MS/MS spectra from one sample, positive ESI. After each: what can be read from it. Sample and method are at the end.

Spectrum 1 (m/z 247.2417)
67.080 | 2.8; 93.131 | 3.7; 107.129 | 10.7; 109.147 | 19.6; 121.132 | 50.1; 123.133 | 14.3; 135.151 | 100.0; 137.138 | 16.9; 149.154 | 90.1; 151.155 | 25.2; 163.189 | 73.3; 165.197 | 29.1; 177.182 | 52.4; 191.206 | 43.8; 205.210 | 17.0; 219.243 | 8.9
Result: Ion formula C18H31+; adduct and structure open. A better scan would help confirm this. Some main peaks are unassigned, so the spectrum may be mixed. RT 9.8 min.

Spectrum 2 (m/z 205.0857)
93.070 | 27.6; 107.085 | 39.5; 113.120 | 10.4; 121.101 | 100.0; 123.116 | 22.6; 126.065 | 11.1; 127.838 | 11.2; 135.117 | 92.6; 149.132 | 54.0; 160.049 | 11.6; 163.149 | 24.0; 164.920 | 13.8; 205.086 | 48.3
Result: Best ion formula, uncertain: C12H13O3+. A better scan would help confirm this. RT 9.7 min.

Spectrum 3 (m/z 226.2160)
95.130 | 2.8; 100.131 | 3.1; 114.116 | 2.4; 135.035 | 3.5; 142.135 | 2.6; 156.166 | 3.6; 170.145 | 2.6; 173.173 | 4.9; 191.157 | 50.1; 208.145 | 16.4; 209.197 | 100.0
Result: Ion formula C14H28NO+; adduct and structure open. A better scan would help confirm this. Some main peaks are unassigned, so the spectrum may be mixed. RT 9.6 min.

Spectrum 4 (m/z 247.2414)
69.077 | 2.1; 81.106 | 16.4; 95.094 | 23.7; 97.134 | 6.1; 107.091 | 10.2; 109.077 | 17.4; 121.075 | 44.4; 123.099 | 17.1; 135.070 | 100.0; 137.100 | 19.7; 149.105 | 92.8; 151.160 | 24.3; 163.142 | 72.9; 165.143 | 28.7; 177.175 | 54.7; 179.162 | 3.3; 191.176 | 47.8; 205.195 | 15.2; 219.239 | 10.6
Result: Ion formula C18H31+; adduct and structure open. A better scan would help confirm this. Some main peaks are unassigned, so the spectrum may be mixed. RT 9.6 min.

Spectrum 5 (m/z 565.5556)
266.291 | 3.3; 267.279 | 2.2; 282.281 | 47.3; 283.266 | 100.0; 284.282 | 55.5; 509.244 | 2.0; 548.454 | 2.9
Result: Best ion formula, uncertain: C36H71N2O2+. The selected precursor is its M+2 isotope peak. RT 9.6 min.

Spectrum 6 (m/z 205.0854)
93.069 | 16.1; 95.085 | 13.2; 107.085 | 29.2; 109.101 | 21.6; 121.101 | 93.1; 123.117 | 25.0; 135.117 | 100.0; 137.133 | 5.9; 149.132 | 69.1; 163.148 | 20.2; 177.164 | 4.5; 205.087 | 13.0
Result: Ion formula C12H13O3+; adduct and structure open. RT 9.6 min.

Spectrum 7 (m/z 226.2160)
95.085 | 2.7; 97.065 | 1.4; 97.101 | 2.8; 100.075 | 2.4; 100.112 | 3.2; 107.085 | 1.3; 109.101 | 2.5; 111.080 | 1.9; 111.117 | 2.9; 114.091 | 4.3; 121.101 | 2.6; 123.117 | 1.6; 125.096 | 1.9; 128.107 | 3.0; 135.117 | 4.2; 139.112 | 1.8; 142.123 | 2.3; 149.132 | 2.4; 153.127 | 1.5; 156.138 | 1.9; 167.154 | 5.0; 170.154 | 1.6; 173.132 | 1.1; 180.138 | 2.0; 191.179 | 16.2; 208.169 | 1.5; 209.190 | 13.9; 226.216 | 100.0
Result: Tentatively the lipid FA 14:1 amide (C14H27NO, [M+H]+). RT 9.6 min.
Fragment ions: m/z 95.085 C7H11+; m/z 97.065 C6H9O+; m/z 97.101 C7H13+; m/z 100.075 C5H10NO+; m/z 100.112 C6H14N+; m/z 107.085 C8H11+; m/z 109.101 C8H13+; m/z 111.080 C7H11O+; m/z 111.117 C8H15+; m/z 114.091 C6H12NO+; m/z 121.101 C9H13+; m/z 123.117 C9H15+; m/z 125.096 C8H13O+; m/z 128.107 C7H14NO+ (C7H14 lost); m/z 139.112 C9H15O+ (C5H13N lost); m/z 142.123 C8H16NO+ (C6H12 lost); m/z 149.132 C11H17+ (C3H11NO lost); m/z 153.127 C10H17O+ (C4H11N lost); m/z 156.138 C9H18NO+ (C5H10 lost); m/z 170.154 C10H20NO+ (C4H8 lost); m/z 191.179 C14H23+ (H2O + NH3 lost); m/z 209.190 C14H25O+ (NH3 lost); m/z 226.216 C14H28NO+ (precursor)

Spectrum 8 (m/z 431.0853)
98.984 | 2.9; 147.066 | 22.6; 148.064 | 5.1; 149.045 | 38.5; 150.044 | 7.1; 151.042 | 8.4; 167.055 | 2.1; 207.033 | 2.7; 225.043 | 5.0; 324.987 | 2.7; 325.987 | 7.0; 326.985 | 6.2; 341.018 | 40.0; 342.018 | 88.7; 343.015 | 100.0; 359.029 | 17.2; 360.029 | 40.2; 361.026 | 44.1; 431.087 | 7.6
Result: Likely metal adduct ion. RT 9.3 min.

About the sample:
Source: Homo sapiens
Sample: material: plasma; method: LC-MS positive mode, Orbitrap Velos, CSH column; extract: modified Folch chloroform/methanol
Data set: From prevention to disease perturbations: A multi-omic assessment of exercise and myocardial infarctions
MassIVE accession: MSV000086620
